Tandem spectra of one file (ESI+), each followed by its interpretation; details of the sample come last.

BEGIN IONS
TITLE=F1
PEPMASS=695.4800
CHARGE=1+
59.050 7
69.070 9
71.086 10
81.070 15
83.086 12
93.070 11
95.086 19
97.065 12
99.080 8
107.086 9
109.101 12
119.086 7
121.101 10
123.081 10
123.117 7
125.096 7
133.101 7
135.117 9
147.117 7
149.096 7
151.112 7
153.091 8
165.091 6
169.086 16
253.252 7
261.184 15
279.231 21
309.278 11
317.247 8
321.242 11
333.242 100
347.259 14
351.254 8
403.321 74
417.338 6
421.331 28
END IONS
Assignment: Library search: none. Formula: undetermined. By mass alone: 147.117 C11H15+, 135.117 C10H15+, 133.101 C10H13+, 123.117 C9H15+, 119.086 C9H11+, 109.101 C8H13+, 107.086 C8H11+, 95.086 C7H11+, 93.070 C7H9+, 83.086 C6H11+, 81.070 C6H9+, 71.086 C5H11+, 69.070 C5H9+, 59.050 C3H7O+. Eluted at 348 s.

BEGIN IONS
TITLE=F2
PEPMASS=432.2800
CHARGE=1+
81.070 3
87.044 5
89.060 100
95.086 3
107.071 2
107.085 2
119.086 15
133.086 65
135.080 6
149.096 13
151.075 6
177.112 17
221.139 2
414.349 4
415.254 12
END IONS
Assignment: Likely Nonaethylene glycol, OCCOCCOCCOCCOCCOCCOCCOCCOCCO (C18H38O10, [M+NH4]+). (p = 0.85). Eluted at 348 s.
Peaks: m/z 87.044 C4H7O2+ | m/z 89.060 C4H9O2+ from *CCOCCO | m/z 119.086 C9H11+ | m/z 133.086 C6H13O3+ from *CCOCCOCCO | m/z 135.080 C9H11O+ | m/z 149.096 C10H13O+ | m/z 151.075 C9H11O2+ | m/z 177.112 C8H17O4+ from *CCOCCOCCOCCO | m/z 415.254 C18H39O10+ (NH3 lost)
Candidates for C18H38O10 [M+NH4]+, with the chance of each: Nonaethylene glycol, OCCOCCOCCOCCOCCOCCOCCOCCOCCO, p=0.85 | none of these, p=0.15

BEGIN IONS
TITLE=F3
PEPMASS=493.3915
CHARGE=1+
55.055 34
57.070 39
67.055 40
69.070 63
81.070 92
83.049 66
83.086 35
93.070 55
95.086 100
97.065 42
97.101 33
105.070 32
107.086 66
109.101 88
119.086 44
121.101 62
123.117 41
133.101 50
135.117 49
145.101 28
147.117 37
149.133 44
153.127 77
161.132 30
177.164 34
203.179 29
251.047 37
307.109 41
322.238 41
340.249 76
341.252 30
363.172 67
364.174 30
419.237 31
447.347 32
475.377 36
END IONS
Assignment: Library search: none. Formula candidates: C30H53O5+ (score 0.51, explains 81%). Assuming C30H53O5+: main product ions: 475.377 C30H51O4+, 447.347 C28H47O4+, 203.179 C15H23+, 177.164 C13H21+, 161.132 C12H17+, 153.127 C10H17O+, 149.133 C11H17+, 147.117 C11H15+, 145.101 C11H13+, 135.117 C10H15+, 133.101 C10H13+, 123.117 C9H15+, 119.086 C9H11+, 109.101 C8H13+, 107.086 C8H11+, 105.070 C8H9+, 97.101 C7H13+, 97.065 C6H9O+, 95.086 C7H11+, 93.070 C7H9+, 83.086 C6H11+, 83.049 C5H7O+, 81.070 C6H9+, 69.070 C5H9+, 67.055 C5H7+, 57.070 C4H9+, 55.055 C4H7+. Eluted at 350 s.

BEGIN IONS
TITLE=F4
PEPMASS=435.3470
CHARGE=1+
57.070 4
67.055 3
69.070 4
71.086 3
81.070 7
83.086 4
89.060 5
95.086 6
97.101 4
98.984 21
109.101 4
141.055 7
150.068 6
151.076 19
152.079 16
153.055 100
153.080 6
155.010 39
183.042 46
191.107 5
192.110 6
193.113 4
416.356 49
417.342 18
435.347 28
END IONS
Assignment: Composition C27H47O4+; not identified further. This scan alone may not settle the call. Eluted at 350 s.

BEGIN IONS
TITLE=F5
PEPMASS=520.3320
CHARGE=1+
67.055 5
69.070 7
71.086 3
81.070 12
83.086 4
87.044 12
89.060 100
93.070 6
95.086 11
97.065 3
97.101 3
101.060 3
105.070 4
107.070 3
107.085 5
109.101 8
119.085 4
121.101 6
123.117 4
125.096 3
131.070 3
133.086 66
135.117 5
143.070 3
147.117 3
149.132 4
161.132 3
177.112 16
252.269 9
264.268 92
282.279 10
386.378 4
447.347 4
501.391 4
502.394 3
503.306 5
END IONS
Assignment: Best ion formula, uncertain: C22H50NO12+. (p = 0.83). Eluted at 353 s.
Peaks: m/z 67.055 C5H7+ | m/z 69.070 C5H9+ | m/z 81.070 C6H9+ | m/z 87.044 C4H7O2+ | m/z 89.060 C4H9O2+ | m/z 93.070 C7H9+ | m/z 95.086 C7H11+ | m/z 107.085 C8H11+ | m/z 109.101 C8H13+ | m/z 133.086 C6H13O3+ | m/z 135.117 C10H15+ | m/z 177.112 C8H17O4+ | m/z 252.269 C17H34N+ | m/z 264.268 C18H34N+ | m/z 282.279 C18H36NO+ | m/z 503.306 C22H47O12+ (NH3 lost)

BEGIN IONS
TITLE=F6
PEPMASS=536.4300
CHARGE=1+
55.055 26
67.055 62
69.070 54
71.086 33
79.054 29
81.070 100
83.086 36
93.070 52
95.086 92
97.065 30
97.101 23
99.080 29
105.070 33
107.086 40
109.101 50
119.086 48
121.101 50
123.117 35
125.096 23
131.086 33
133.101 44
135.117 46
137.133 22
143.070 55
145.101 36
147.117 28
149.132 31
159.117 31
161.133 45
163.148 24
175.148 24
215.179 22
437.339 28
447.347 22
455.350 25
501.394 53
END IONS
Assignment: Best ion formula, uncertain: C32H58NO5+. This scan alone may not settle the call. (p = 0.83). Eluted at 354 s.
Peaks: m/z 55.055 C4H7+ | m/z 67.055 C5H7+ | m/z 69.070 C5H9+ | m/z 71.086 C5H11+ | m/z 79.054 C6H7+ | m/z 81.070 C6H9+ | m/z 83.086 C6H11+ | m/z 93.070 C7H9+ | m/z 95.086 C7H11+ | m/z 97.065 C6H9O+ | m/z 97.101 C7H13+ | m/z 99.080 C6H11O+ | m/z 105.070 C8H9+ | m/z 107.086 C8H11+ | m/z 109.101 C8H13+ | m/z 119.086 C9H11+ | m/z 123.117 C9H15+ | m/z 125.096 C8H13O+ | m/z 131.086 C10H11+ | m/z 133.101 C10H13+ | m/z 135.117 C10H15+ | m/z 137.133 C10H17+ | m/z 143.070 C7H11O3+ | m/z 145.101 C11H13+ | m/z 147.117 C11H15+ | m/z 149.132 C11H17+ | m/z 159.117 C12H15+ | m/z 161.133 C12H17+ | m/z 163.148 C12H19+ | m/z 175.148 C13H19+ | m/z 215.179 C16H23+ | m/z 437.339 C30H45O2+ (C2H13NO3 lost) | m/z 447.347 C28H47O4+ (C4H11NO lost) | m/z 455.350 C30H47O3+ (C2H11NO2 lost) | m/z 501.394 C32H53O4+ (H2O + NH3 lost)

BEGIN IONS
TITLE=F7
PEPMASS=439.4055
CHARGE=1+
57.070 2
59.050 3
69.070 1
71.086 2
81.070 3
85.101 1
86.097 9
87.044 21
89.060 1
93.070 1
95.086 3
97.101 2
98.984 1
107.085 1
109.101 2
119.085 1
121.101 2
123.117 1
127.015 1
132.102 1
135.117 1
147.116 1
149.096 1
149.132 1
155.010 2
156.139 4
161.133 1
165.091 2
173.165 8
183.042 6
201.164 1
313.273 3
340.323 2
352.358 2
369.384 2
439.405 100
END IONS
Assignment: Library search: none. Formula: undetermined. By mass alone: 147.116 C11H15+, 135.117 C10H15+, 123.117 C9H15+, 109.101 C8H13+, 107.085 C8H11+, 97.101 C7H13+, 95.086 C7H11+, 87.044 C4H7O2+, 86.097 C5H12N+, 81.070 C6H9+, 71.086 C5H11+, 69.070 C5H9+, 59.050 C3H7O+, 57.070 C4H9+. Eluted at 354 s.

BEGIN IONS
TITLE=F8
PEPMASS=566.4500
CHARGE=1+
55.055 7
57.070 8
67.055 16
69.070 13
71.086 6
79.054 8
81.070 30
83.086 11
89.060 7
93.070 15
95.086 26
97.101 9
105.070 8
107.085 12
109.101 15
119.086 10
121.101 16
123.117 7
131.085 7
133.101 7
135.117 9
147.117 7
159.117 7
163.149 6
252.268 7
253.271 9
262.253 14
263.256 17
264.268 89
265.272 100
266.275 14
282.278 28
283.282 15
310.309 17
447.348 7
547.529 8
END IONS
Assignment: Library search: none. Formula: undetermined. By mass alone: 163.149 C12H19+, 159.117 C12H15+, 147.117 C11H15+, 135.117 C10H15+, 133.101 C10H13+, 131.085 C10H11+, 123.117 C9H15+, 119.086 C9H11+, 109.101 C8H13+, 107.085 C8H11+, 105.070 C8H9+, 97.101 C7H13+, 95.086 C7H11+, 93.070 C7H9+, 89.060 C4H9O2+, 83.086 C6H11+, 81.070 C6H9+, 79.054 C6H7+, 71.086 C5H11+, 69.070 C5H9+, 67.055 C5H7+, 57.070 C4H9+, 55.055 C4H7+. Eluted at 356 s.

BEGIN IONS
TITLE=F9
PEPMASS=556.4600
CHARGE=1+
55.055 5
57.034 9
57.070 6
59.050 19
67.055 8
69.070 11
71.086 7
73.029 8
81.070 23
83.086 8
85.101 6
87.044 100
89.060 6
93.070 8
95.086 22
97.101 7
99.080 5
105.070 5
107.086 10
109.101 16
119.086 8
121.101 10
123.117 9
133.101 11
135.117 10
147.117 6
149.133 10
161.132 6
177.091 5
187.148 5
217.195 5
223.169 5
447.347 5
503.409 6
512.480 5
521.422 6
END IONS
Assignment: Best ion formula, uncertain: C32H62NO6+. This scan alone may not settle the call. (p = 0.69). Eluted at 357 s.
Peaks: m/z 55.055 C4H7+ | m/z 57.034 C3H5O+ | m/z 57.070 C4H9+ | m/z 59.050 C3H7O+ | m/z 67.055 C5H7+ | m/z 69.070 C5H9+ | m/z 71.086 C5H11+ | m/z 73.029 C3H5O2+ | m/z 81.070 C6H9+ | m/z 83.086 C6H11+ | m/z 85.101 C6H13+ | m/z 87.044 C4H7O2+ | m/z 93.070 C7H9+ | m/z 95.086 C7H11+ | m/z 97.101 C7H13+ | m/z 99.080 C6H11O+ | m/z 105.070 C8H9+ | m/z 107.086 C8H11+ | m/z 109.101 C8H13+ | m/z 119.086 C9H11+ | m/z 123.117 C9H15+ | m/z 133.101 C10H13+ | m/z 135.117 C10H15+ | m/z 147.117 C11H15+ | m/z 149.133 C11H17+ | m/z 161.132 C12H17+ | m/z 177.091 C11H13O2+ | m/z 187.148 C14H19+ | m/z 217.195 C16H25+ | m/z 223.169 C14H23O2+ | m/z 503.409 C32H55O4+ (2 H2O + NH3 lost) | m/z 521.422 C32H57O5+ (H2O + NH3 lost)

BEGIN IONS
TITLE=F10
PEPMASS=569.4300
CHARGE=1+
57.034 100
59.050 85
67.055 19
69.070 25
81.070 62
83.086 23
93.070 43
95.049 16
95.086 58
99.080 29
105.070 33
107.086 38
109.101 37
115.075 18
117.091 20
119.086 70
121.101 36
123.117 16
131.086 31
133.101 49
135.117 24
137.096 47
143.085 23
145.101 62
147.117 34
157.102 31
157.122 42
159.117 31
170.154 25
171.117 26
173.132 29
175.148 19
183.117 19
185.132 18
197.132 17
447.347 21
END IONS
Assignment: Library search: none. Formula candidates: C35H57N2O4+ (score 0.19, explains 100%). By mass alone: 173.132 C13H17+, 171.117 C13H15+, 159.117 C12H15+, 157.102 C12H13+, 147.117 C11H15+, 145.101 C11H13+, 143.085 C11H11+, 135.117 C10H15+, 133.101 C10H13+, 131.086 C10H11+, 123.117 C9H15+, 119.086 C9H11+, 109.101 C8H13+, 107.086 C8H11+, 105.070 C8H9+, 95.086 C7H11+, 93.070 C7H9+, 83.086 C6H11+, 81.070 C6H9+, 69.070 C5H9+, 67.055 C5H7+, 59.050 C3H7O+, 57.034 C3H5O+. Eluted at 358 s.

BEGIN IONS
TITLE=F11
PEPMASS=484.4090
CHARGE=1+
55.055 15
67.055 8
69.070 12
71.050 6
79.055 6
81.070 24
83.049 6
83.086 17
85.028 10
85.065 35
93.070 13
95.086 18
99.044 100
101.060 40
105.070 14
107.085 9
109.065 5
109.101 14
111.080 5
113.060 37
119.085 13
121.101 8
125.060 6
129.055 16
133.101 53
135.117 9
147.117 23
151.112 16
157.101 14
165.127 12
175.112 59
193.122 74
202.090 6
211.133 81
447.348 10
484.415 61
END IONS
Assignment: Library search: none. Formula: undetermined. By mass alone: 157.101 C12H13+, 147.117 C11H15+, 135.117 C10H15+, 133.101 C10H13+, 119.085 C9H11+, 109.101 C8H13+, 107.085 C8H11+, 105.070 C8H9+, 95.086 C7H11+, 93.070 C7H9+, 85.028 C4H5O2+, 83.086 C6H11+, 81.070 C6H9+, 79.055 C6H7+, 71.050 C4H7O+, 69.070 C5H9+, 67.055 C5H7+, 55.055 C4H7+. Eluted at 359 s.

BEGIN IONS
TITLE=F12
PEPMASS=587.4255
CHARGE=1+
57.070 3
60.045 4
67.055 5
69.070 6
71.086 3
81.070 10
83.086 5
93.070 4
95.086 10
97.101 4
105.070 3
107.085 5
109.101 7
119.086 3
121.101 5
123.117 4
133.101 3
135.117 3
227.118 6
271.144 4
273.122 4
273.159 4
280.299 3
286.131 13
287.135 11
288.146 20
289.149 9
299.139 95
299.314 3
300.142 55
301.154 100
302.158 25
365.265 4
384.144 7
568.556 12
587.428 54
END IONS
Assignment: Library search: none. Formula: undetermined. By mass alone: 109.101 C8H13+, 95.086 C7H11+, 81.070 C6H9+, 69.070 C5H9+, 67.055 C5H7+. Eluted at 359 s.

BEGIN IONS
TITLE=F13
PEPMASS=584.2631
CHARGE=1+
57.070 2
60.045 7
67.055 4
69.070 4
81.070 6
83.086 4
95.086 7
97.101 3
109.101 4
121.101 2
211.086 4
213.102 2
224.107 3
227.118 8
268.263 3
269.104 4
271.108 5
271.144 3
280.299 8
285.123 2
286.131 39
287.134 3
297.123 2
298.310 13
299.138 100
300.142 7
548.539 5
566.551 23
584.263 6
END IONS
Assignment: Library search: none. Formula: undetermined. By mass alone: 95.086 C7H11+, 81.070 C6H9+, 60.045 C2H6NO+. Eluted at 359 s.

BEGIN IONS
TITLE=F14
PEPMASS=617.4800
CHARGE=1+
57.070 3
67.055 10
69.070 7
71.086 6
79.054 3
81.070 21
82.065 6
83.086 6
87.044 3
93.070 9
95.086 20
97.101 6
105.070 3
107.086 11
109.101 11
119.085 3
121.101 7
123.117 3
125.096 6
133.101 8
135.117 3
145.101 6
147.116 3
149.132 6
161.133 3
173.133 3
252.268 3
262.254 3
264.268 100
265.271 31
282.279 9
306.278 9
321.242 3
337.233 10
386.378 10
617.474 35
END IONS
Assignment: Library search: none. Formula: undetermined. By mass alone: 149.132 C11H17+, 145.101 C11H13+, 133.101 C10H13+, 109.101 C8H13+, 107.086 C8H11+, 97.101 C7H13+, 95.086 C7H11+, 93.070 C7H9+, 83.086 C6H11+, 82.065 C5H8N+, 81.070 C6H9+, 71.086 C5H11+, 69.070 C5H9+, 67.055 C5H7+. Eluted at 360 s.

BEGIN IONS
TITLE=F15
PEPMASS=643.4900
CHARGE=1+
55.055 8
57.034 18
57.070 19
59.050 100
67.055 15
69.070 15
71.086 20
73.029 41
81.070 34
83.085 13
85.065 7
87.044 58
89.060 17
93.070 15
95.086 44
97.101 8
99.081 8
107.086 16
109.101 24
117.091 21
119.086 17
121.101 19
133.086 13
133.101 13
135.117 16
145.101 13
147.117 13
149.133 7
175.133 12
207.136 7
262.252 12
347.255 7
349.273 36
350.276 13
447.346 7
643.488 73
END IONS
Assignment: Likely formula C38H68O6 ([M+Na]+, ion C38H68NaO6+). Another ion of the same compound would help confirm this. (p = 0.72). Eluted at 360 s.
Peaks: m/z 55.055 C4H7+ | m/z 57.034 C3H5O+ | m/z 57.070 C4H9+ | m/z 59.050 C3H7O+ | m/z 67.055 C5H7+ | m/z 69.070 C5H9+ | m/z 71.086 C5H11+ | m/z 73.029 C3H5O2+ | m/z 81.070 C6H9+ | m/z 83.085 C6H11+ | m/z 85.065 C5H9O+ | m/z 87.044 C4H7O2+ | m/z 93.070 C7H9+ | m/z 95.086 C7H11+ | m/z 97.101 C7H13+ | m/z 99.081 C6H11O+ | m/z 107.086 C8H11+ | m/z 109.101 C8H13+ | m/z 117.091 C6H13O2+ | m/z 119.086 C9H11+ | m/z 133.101 C10H13+ | m/z 135.117 C10H15+ | m/z 145.101 C11H13+ | m/z 147.117 C11H15+ | m/z 149.133 C11H17+ | m/z 175.133 C9H19O3+ | m/z 207.136 C11H20NaO2+ | m/z 347.255 C20H36NaO3+ | m/z 643.488 precursor

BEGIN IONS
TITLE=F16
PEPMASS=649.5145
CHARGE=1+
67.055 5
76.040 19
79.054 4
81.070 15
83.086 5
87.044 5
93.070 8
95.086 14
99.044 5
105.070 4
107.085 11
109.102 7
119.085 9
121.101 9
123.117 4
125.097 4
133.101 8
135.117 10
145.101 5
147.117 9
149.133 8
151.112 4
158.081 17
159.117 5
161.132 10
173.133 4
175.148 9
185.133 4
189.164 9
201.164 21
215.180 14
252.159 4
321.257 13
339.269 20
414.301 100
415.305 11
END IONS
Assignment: Best ion formula, uncertain: C38H69N2O6+. (p = 0.80). Eluted at 361 s.
Peaks: m/z 67.055 C5H7+ | m/z 76.040 C2H6NO2+ | m/z 79.054 C6H7+ | m/z 81.070 C6H9+ | m/z 83.086 C6H11+ | m/z 87.044 C4H7O2+ | m/z 93.070 C7H9+ | m/z 95.086 C7H11+ | m/z 99.044 C5H7O2+ | m/z 105.070 C8H9+ | m/z 107.085 C8H11+ | m/z 109.102 C8H13+ | m/z 119.085 C9H11+ | m/z 123.117 C9H15+ | m/z 133.101 C10H13+ | m/z 135.117 C10H15+ | m/z 145.101 C11H13+ | m/z 147.117 C11H15+ | m/z 149.133 C11H17+ | m/z 158.081 C7H12NO3+ | m/z 159.117 C12H15+ | m/z 161.132 C12H17+ | m/z 173.133 C13H17+ | m/z 175.148 C13H19+ | m/z 189.164 C14H21+ | m/z 201.164 C15H21+ | m/z 215.180 C16H23+ | m/z 252.159 C14H22NO3+ | m/z 321.257 C24H33+ | m/z 339.269 C24H35O+
Candidates for C38H65NO6 [M+NH4]+, with the chance of each: CCCCCCCCCCCC(=O)OC1CCC2(C)C(CCC3C2CC(O)C2(C)C(C(C)CCC(=O)NCC(=O)O)CCC32)C1, p=0.37 | none of these, p=0.63

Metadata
Organism or sample type: Homo sapiens
Mass spectrometer: Q Exactive
Study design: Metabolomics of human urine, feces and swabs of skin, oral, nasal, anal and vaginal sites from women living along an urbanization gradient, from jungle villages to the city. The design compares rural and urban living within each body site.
Extract: ethanol-water (9:1)
Clinical group: healthy
Material: feces
Method: C18 positive ESI, Q Exactive
Dataset: Amerindians UrbanizationGradient
Keywords: feces, urine, skin, urban
